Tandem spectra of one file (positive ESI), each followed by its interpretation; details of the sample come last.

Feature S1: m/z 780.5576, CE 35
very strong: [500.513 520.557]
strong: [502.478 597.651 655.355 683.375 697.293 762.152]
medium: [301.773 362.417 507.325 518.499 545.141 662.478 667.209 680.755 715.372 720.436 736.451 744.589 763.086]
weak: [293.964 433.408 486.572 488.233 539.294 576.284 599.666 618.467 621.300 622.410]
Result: Ion formula probably C42H80NNaO8P+. Another ion of the same compound would help confirm this. Some main peaks are unassigned, so the spectrum may be mixed. RT 2111 s.

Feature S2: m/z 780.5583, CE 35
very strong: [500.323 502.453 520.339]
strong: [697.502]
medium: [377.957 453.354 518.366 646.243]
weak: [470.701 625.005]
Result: Ion formula probably C42H80NNaO8P+. Another ion of the same compound would help confirm this. RT 2112 s.

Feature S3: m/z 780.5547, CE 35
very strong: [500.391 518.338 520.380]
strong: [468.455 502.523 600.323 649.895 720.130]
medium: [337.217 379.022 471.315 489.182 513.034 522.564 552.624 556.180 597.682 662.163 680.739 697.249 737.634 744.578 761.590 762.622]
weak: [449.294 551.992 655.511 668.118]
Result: Ion formula probably C42H80NNaO8P+. Another ion of the same compound would help confirm this. RT 2109 s.

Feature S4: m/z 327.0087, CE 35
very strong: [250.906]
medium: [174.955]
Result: Likely inorganic or metal-containing ion. RT 2172 s.

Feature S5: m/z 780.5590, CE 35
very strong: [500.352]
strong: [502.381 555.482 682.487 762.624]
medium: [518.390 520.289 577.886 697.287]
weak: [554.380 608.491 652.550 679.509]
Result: Ion formula probably C42H80NNaO8P+. RT 2116 s.
Assigned peaks: 518.390: C26H58NNaO5P+; 554.380: C27H57NO8P+

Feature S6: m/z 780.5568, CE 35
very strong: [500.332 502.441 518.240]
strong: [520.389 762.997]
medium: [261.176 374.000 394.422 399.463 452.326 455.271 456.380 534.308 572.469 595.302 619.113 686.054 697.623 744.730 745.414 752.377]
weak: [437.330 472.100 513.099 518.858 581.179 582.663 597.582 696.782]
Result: Ion formula probably C42H80NNaO8P+. RT 2107 s.
Assigned peaks: 437.330: C26H45O5+; 502.441: C29H61NO3P+; 597.582: C38H77O4+ loss of C4H3NNaO4P

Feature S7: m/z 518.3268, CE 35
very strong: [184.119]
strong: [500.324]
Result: Ion formula probably C26H49NO7P+. A better scan would help confirm this. Some main peaks are unassigned, so the spectrum may be mixed. RT 2162 s.

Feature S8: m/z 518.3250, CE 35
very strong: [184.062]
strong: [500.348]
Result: Composition C26H49NO7P+; not identified further. A better scan would help confirm this. RT 2166 s.
Assigned peaks: 184.062: C8H10NO4+

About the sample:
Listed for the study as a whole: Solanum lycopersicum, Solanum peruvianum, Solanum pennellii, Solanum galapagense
Acquired on: LTQ-FT (Thermo Fisher Scientific)
Run details: organism: Solanum pennellii; cultivar: LA0716; tissue: fruit
Project: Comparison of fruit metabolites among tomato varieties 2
